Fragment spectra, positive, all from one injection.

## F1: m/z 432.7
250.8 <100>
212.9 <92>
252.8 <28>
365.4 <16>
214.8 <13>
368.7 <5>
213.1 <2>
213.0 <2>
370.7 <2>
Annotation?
Likely inorganic or metal-containing ion. Confidence 0.80. Observed at 116 s.

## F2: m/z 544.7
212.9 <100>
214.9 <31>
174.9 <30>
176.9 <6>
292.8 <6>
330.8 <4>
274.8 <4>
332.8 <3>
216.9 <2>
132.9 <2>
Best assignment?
Likely inorganic or metal-containing ion. Confidence 0.80. Observed at 148 s.

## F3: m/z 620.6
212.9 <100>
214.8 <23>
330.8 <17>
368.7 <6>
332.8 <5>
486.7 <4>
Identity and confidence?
Likely inorganic or metal-containing ion. Confidence 0.80. Observed at 131 s.

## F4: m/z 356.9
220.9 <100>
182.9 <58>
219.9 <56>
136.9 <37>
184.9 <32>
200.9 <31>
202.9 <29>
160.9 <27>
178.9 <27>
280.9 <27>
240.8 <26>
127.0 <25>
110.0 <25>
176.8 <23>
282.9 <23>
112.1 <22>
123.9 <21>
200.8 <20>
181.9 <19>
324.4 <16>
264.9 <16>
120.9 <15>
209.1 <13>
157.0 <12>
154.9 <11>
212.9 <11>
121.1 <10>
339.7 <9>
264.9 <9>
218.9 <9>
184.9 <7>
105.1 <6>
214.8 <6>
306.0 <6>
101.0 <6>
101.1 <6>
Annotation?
Likely inorganic or metal-containing ion. Confidence 0.65. Observed at 173 s.

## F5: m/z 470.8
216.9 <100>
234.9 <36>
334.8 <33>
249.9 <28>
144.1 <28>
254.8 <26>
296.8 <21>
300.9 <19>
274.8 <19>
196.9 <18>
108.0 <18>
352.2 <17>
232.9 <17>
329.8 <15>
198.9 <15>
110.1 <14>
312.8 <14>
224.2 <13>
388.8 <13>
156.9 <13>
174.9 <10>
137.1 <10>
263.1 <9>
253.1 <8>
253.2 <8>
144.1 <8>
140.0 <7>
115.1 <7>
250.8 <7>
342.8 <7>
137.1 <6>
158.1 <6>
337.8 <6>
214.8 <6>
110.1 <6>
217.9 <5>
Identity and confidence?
Likely inorganic or metal-containing ion. Confidence 0.65. Observed at 164 s.

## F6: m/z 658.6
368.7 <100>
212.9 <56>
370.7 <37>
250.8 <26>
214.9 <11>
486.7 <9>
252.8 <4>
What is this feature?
Likely inorganic or metal-containing ion. Confidence 0.80. Observed at 122 s.

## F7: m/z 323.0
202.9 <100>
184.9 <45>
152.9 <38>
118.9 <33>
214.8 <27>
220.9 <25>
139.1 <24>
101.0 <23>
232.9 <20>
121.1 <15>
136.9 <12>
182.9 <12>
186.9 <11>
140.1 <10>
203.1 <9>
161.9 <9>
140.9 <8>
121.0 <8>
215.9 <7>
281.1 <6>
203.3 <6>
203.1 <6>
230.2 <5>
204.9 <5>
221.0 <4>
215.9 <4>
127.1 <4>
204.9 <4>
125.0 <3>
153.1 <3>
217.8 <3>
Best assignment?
Likely inorganic or metal-containing ion. Confidence 0.65. Observed at 203 s.

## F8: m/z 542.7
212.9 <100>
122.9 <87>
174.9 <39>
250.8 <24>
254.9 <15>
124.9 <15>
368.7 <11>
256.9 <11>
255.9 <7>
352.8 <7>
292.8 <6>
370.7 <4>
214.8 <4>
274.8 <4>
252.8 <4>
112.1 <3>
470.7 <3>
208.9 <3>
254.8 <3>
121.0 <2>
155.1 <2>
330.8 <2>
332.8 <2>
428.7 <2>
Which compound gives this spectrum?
Likely inorganic or metal-containing ion. Confidence 0.65. Observed at 103 s.

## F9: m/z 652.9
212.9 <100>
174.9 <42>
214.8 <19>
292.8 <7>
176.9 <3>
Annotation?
Likely inorganic or metal-containing ion. Confidence 0.80. Observed at 146 s.

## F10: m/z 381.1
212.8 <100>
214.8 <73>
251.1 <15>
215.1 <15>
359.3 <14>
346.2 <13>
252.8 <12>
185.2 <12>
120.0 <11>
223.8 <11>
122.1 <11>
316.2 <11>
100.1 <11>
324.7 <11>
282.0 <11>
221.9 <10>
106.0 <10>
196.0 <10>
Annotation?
Likely inorganic or metal-containing ion. A better scan would help confirm this. Confidence 0.78. Observed at 130 s.

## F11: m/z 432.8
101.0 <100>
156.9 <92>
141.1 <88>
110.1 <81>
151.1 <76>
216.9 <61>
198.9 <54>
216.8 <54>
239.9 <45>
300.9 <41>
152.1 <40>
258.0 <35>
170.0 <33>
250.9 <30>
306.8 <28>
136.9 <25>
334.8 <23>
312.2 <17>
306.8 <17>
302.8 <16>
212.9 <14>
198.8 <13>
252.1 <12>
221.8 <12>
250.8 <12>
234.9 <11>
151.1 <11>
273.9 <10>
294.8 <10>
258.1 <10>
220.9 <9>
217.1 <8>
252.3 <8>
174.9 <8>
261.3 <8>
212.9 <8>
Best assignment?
Likely inorganic or metal-containing ion. Confidence 0.65. Observed at 157 s.

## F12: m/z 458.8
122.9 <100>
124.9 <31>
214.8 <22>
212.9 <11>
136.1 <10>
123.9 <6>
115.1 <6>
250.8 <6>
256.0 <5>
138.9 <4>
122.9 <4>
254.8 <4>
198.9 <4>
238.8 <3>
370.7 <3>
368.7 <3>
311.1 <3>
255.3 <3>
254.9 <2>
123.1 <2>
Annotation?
Likely inorganic or metal-containing ion. Confidence 0.65. Observed at 103 s.

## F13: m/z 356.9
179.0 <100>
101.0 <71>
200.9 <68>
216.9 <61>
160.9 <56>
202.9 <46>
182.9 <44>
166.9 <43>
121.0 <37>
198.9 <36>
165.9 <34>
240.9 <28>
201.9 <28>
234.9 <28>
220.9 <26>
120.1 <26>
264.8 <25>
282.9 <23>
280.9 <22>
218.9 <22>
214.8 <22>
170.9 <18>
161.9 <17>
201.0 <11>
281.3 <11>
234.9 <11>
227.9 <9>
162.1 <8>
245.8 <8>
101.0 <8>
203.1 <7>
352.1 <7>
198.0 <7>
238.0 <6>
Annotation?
Likely inorganic or metal-containing ion. Confidence 0.65. Observed at 199 s.

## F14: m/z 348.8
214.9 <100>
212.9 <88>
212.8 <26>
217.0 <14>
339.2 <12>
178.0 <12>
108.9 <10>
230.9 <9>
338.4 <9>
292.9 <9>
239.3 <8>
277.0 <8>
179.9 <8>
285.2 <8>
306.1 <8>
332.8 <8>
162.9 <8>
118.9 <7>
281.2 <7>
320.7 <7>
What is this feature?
Likely inorganic or metal-containing ion. Confidence 0.65. Observed at 113 s.

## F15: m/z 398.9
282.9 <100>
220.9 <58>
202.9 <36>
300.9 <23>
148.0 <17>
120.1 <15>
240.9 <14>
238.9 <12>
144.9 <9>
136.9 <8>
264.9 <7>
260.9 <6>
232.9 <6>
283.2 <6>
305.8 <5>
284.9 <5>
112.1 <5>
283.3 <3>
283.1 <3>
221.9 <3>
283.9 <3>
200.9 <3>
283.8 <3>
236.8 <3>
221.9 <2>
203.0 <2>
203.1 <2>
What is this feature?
Likely inorganic or metal-containing ion. Confidence 0.65. Observed at 176 s.

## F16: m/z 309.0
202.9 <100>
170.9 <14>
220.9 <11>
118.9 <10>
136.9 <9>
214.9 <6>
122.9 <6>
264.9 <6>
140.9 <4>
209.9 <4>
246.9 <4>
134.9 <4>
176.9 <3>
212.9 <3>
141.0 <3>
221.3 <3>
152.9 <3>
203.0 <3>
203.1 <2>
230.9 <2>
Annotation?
Likely inorganic or metal-containing ion. Confidence 0.65. Observed at 209 s.

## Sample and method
Organism or sample type: Homo sapiens
Instrument: 6530 QTOF
Time: 3 h
Data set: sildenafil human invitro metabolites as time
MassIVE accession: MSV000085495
